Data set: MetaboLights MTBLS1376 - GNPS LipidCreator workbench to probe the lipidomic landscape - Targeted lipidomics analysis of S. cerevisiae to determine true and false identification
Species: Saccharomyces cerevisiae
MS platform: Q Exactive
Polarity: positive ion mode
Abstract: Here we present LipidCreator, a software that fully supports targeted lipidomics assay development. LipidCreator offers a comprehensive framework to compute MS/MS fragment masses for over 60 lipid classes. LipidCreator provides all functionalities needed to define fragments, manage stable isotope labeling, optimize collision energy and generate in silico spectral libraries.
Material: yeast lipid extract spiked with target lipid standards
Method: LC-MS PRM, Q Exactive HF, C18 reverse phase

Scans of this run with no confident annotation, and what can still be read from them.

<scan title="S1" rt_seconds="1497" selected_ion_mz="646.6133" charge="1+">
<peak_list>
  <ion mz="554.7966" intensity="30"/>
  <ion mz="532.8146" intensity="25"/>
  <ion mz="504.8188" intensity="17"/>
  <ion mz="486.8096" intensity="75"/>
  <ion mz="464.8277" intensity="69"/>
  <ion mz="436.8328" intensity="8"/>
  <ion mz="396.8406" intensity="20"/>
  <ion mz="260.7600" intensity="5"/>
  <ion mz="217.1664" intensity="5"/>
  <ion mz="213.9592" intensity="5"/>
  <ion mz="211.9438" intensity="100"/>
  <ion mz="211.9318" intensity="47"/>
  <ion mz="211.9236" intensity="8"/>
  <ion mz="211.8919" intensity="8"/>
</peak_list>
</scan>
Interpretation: Likely inorganic or metal-containing ion. Estimated probability 0.80.

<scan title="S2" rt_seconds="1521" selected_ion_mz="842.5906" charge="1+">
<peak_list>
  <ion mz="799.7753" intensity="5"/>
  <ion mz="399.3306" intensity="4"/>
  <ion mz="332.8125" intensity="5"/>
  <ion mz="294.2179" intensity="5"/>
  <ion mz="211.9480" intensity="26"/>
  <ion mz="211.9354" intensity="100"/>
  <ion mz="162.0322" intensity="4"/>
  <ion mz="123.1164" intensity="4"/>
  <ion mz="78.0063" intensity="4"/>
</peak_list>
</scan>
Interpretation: Ion formula probably C46H85NO10P+.
Peaks:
162.0322: C5H9NO3P+
123.1164: C9H15+

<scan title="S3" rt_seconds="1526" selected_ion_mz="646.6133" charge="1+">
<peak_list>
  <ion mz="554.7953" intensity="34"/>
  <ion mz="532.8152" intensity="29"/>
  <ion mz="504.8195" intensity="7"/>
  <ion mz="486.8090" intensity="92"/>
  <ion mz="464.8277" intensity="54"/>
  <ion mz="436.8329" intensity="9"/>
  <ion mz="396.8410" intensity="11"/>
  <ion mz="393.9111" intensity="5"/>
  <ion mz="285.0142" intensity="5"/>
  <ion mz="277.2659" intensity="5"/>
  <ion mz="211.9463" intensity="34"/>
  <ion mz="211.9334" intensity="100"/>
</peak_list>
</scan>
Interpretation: Likely inorganic or metal-containing ion. Estimated probability 0.80.

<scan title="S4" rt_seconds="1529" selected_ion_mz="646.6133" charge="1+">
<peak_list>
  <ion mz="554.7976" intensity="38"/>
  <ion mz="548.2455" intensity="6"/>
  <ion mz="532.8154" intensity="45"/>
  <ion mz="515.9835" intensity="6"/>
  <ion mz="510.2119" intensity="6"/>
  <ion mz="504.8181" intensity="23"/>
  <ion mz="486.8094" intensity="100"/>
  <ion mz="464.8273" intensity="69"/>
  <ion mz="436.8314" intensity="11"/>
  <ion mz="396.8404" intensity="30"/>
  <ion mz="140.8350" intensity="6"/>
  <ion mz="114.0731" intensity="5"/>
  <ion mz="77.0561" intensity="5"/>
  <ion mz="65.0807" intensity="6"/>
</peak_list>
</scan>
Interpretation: Likely inorganic or metal-containing ion. Estimated probability 0.80.

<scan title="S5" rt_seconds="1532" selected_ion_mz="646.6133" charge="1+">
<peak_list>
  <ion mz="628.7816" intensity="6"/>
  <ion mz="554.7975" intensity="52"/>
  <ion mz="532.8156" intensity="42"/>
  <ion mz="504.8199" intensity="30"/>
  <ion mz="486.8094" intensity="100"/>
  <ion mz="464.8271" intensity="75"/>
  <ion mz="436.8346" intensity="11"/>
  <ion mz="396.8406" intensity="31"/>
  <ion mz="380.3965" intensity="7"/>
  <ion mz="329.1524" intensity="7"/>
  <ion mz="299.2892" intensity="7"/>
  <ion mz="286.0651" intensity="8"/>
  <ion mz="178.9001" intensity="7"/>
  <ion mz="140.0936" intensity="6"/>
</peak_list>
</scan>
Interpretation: Likely inorganic or metal-containing ion. Estimated probability 0.80.

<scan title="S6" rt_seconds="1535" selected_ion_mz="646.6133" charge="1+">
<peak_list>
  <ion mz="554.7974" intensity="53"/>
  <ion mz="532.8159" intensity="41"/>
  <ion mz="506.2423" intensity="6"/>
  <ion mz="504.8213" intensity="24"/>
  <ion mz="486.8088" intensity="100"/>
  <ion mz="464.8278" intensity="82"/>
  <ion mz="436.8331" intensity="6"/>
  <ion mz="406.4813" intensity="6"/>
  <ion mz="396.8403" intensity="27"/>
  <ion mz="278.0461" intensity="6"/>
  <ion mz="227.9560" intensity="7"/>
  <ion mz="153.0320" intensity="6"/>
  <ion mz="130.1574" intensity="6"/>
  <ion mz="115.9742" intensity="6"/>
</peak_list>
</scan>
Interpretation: Likely inorganic or metal-containing ion. Estimated probability 0.80.

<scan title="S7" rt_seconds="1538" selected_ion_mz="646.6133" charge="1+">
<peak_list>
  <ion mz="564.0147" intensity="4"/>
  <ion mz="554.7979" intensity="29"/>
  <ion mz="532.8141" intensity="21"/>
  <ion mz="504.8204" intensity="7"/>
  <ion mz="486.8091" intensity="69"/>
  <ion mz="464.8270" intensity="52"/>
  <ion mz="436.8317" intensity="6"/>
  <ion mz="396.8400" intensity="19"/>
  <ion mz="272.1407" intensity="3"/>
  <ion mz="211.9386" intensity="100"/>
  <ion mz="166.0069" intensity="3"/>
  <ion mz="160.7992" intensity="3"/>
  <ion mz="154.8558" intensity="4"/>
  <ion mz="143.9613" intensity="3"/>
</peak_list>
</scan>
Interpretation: Likely inorganic or metal-containing ion. Estimated probability 0.80.

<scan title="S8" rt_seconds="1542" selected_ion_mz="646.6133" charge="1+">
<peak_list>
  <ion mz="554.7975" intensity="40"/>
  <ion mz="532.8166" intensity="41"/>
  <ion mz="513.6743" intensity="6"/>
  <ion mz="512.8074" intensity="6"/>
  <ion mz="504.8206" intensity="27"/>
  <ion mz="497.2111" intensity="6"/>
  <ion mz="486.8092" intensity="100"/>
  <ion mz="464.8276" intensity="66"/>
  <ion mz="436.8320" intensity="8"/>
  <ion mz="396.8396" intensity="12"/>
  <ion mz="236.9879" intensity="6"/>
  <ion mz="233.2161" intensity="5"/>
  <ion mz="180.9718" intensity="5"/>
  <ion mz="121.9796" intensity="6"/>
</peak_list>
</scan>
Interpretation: Likely inorganic or metal-containing ion. Estimated probability 0.80.

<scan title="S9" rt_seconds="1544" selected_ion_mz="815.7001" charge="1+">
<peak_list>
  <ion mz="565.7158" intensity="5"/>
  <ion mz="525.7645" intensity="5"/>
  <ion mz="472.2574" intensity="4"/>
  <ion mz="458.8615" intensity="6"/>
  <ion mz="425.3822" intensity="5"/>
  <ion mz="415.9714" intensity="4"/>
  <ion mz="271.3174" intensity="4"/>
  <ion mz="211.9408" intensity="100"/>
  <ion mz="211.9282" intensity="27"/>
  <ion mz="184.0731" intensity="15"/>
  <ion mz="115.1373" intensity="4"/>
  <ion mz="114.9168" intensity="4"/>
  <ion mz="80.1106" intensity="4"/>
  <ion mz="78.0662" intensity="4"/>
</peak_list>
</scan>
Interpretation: Ion formula probably C47H96N2O6P+. Much of the strong signal is not assigned to this ion.

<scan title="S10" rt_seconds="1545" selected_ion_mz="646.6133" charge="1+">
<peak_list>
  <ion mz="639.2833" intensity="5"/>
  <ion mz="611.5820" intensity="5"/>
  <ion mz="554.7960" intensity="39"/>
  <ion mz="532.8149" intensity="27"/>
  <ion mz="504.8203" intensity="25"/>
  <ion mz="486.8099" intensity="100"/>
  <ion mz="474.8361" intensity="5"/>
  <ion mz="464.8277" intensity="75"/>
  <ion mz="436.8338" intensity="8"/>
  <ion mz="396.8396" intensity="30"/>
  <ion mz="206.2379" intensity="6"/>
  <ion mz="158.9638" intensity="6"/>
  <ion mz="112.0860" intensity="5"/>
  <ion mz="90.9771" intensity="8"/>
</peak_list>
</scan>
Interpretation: Likely inorganic or metal-containing ion. Estimated probability 0.80.

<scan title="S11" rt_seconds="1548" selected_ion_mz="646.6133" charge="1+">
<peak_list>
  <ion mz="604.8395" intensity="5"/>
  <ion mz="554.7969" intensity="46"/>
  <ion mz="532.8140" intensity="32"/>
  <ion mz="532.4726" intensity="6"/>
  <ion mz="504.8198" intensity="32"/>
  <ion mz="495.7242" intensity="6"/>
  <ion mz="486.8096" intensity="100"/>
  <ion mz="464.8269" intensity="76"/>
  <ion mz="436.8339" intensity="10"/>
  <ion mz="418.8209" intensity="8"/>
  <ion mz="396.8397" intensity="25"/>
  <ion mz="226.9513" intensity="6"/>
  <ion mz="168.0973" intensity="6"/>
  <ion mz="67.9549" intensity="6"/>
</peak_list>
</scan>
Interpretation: Likely inorganic or metal-containing ion. Estimated probability 0.80.

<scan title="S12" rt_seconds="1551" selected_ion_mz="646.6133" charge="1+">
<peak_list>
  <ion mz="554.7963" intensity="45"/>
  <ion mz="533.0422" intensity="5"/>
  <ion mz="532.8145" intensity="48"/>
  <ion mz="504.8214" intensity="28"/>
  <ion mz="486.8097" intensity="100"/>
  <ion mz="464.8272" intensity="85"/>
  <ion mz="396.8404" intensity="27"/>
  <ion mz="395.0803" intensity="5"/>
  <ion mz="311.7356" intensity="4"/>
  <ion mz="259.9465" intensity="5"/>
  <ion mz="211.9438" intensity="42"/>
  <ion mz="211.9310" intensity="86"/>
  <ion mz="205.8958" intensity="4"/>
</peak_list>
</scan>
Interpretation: Likely inorganic or metal-containing ion. Estimated probability 0.80.

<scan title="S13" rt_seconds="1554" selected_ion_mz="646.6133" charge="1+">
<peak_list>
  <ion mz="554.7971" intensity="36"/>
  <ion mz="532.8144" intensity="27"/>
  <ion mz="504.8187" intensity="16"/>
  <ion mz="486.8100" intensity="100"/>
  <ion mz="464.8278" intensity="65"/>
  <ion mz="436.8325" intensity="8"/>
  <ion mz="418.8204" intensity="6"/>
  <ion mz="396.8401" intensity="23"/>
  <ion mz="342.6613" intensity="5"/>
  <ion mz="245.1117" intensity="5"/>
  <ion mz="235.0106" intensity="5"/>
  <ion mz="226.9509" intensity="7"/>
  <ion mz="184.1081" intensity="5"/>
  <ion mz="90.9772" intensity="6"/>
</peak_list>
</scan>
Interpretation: Likely inorganic or metal-containing ion. Estimated probability 0.80.

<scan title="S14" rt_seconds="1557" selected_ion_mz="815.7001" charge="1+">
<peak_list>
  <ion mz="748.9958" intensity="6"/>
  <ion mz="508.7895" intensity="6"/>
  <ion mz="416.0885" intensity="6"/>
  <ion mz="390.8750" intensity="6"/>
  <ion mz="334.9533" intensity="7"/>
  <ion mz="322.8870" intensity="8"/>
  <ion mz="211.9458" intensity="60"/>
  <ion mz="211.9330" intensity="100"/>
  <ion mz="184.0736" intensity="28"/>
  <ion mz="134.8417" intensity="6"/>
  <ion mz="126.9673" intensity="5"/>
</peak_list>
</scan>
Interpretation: Ion formula probably C47H96N2O6P+. Much of the strong signal is not assigned to this ion.

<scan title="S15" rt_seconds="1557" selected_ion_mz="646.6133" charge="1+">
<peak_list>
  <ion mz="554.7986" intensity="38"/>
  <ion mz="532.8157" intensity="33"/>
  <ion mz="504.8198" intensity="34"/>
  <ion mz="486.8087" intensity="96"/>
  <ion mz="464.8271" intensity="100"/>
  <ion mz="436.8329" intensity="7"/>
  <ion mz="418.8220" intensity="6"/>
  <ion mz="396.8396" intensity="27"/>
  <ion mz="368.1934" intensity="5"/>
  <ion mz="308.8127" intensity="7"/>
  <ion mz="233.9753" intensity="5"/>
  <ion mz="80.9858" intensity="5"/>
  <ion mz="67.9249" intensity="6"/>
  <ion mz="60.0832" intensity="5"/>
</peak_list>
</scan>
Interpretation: Likely inorganic or metal-containing ion. Estimated probability 0.80.

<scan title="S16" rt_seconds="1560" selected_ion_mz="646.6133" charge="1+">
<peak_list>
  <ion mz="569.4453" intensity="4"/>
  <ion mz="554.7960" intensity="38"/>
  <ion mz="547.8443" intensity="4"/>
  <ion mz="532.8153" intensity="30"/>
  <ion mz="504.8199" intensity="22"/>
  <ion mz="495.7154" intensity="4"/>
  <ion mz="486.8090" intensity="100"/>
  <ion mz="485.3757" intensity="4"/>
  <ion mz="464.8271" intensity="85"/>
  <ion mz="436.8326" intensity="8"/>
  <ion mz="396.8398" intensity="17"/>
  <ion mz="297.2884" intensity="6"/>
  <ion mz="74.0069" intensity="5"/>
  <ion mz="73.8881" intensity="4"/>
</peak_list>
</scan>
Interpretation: Likely inorganic or metal-containing ion. Estimated probability 0.80.

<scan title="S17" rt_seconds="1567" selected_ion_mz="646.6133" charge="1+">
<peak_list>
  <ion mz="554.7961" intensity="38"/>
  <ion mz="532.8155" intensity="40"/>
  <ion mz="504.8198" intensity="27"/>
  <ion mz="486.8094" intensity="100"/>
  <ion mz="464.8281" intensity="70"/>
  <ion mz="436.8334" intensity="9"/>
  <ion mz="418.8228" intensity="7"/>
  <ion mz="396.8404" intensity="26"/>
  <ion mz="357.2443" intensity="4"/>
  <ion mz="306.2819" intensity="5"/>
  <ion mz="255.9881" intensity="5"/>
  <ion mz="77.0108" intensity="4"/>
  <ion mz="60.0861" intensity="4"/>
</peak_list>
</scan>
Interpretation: Likely inorganic or metal-containing ion. Estimated probability 0.80.

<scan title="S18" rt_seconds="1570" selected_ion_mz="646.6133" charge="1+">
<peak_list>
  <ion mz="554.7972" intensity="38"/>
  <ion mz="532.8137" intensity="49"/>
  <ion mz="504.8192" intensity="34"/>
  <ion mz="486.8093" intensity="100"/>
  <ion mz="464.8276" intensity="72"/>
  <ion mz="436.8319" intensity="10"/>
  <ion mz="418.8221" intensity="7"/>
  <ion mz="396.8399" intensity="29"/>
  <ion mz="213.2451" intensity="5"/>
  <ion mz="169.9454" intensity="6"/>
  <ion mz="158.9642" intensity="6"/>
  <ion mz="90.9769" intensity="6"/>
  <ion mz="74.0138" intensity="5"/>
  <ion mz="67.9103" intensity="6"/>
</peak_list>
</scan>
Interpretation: Likely inorganic or metal-containing ion. Estimated probability 0.80.

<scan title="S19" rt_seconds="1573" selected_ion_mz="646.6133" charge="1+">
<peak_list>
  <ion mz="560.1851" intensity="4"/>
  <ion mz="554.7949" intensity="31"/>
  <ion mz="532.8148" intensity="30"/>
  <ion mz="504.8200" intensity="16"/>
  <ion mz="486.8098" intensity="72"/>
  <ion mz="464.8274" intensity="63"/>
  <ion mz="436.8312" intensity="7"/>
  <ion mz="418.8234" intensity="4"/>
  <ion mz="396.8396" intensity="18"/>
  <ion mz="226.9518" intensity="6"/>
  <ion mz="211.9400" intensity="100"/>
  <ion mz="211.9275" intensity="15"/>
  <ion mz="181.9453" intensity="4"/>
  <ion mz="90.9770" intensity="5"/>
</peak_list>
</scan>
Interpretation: Likely inorganic or metal-containing ion. Estimated probability 0.80.

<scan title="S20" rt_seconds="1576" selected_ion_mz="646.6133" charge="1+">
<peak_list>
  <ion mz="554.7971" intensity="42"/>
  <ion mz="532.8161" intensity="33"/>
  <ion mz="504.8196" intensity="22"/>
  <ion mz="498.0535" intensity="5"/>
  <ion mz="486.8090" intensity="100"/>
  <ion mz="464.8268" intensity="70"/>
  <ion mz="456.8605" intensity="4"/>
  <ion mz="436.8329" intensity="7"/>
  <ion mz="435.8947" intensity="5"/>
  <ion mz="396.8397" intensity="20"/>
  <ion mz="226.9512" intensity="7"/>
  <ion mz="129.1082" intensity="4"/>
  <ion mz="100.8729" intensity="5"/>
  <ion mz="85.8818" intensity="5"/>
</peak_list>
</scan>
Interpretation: Likely inorganic or metal-containing ion. Estimated probability 0.80.

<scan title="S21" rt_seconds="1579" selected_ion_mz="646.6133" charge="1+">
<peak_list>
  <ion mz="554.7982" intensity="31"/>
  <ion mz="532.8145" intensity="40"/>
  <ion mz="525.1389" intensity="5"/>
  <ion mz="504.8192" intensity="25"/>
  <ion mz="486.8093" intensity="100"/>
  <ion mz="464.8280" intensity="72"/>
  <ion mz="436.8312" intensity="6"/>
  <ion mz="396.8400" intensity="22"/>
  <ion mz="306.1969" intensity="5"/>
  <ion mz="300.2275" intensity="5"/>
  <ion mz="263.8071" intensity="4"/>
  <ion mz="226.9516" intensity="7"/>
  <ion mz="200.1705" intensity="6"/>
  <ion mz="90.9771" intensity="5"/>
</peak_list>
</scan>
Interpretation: Likely inorganic or metal-containing ion. Estimated probability 0.80.

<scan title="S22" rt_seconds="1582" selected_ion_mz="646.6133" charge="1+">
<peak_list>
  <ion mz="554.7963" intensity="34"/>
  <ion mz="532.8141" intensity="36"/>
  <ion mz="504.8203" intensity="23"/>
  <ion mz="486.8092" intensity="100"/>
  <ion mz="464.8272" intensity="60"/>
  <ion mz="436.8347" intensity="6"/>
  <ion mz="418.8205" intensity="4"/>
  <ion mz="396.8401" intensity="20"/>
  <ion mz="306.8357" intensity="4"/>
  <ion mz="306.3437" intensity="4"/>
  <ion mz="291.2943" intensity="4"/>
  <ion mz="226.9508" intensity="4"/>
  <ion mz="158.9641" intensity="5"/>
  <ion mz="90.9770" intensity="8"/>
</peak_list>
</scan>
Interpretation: Likely inorganic or metal-containing ion. Estimated probability 0.80.

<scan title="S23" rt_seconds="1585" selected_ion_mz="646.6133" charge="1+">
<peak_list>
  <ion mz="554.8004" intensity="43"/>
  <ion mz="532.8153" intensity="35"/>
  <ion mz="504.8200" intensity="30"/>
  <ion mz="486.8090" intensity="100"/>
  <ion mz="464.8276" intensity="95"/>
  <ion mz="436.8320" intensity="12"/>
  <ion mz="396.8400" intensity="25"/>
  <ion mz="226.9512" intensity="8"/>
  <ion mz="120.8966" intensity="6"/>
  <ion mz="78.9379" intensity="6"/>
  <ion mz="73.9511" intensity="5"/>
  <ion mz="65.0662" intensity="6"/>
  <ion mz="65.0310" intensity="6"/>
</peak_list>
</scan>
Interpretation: Likely inorganic or metal-containing ion. Estimated probability 0.80.

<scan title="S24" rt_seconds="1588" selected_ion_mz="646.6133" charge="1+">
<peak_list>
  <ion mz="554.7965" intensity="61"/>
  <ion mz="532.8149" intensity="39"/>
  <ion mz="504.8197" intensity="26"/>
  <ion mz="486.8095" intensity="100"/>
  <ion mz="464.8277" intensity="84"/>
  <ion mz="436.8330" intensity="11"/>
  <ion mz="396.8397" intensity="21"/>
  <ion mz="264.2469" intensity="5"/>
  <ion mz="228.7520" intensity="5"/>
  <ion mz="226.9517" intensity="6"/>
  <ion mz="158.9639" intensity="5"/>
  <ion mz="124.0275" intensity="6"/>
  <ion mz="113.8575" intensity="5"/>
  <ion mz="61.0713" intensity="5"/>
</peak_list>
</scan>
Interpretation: Likely inorganic or metal-containing ion. Estimated probability 0.80.

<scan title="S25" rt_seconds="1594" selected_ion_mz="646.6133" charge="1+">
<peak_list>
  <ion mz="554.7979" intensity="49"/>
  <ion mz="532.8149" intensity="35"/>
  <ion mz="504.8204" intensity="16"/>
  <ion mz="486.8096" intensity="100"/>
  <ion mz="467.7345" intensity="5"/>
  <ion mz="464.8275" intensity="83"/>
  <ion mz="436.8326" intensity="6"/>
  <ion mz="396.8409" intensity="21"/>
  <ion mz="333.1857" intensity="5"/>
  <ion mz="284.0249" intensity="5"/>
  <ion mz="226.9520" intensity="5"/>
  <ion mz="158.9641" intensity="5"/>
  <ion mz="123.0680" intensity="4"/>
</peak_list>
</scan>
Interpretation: Likely inorganic or metal-containing ion. Estimated probability 0.80.

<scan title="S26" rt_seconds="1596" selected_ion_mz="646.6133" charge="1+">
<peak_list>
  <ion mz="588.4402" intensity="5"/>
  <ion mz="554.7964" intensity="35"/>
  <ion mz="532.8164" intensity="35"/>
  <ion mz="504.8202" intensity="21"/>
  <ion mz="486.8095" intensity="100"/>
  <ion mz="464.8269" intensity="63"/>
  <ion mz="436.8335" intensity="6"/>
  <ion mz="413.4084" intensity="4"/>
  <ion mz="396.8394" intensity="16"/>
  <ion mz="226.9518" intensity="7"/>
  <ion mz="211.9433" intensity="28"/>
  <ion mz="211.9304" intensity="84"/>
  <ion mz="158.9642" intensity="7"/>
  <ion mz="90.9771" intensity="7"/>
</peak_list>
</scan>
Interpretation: Likely inorganic or metal-containing ion. Estimated probability 0.80.

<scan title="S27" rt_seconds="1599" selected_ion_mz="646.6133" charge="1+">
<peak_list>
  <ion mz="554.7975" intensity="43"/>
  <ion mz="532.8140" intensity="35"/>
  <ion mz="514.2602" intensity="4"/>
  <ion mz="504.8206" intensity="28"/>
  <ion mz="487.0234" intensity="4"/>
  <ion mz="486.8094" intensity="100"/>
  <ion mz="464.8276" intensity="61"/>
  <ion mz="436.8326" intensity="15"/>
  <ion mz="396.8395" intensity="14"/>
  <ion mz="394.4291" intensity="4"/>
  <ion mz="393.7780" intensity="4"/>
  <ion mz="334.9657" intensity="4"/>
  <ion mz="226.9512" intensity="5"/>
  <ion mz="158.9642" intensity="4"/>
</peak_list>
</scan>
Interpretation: Likely inorganic or metal-containing ion. Estimated probability 0.80.

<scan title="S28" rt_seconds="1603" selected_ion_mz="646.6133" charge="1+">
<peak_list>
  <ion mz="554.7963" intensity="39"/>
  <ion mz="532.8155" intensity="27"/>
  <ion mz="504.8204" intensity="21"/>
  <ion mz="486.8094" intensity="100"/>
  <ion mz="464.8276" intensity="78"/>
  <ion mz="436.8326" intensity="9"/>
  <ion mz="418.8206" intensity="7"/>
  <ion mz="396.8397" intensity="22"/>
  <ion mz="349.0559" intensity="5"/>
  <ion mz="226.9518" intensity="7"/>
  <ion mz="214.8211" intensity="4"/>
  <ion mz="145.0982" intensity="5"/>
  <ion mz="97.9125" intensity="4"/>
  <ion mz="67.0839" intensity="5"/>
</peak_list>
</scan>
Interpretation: Likely inorganic or metal-containing ion. Estimated probability 0.80.

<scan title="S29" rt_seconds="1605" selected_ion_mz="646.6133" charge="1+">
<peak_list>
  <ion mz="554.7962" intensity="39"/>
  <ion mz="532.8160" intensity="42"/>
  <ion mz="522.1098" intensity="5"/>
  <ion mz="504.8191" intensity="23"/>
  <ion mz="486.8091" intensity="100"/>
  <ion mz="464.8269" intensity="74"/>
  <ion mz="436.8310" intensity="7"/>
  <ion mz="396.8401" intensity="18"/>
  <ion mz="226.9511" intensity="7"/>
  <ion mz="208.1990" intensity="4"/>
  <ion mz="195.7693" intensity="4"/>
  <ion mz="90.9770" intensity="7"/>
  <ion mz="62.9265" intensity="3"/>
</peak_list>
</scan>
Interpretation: Likely inorganic or metal-containing ion. Estimated probability 0.80.
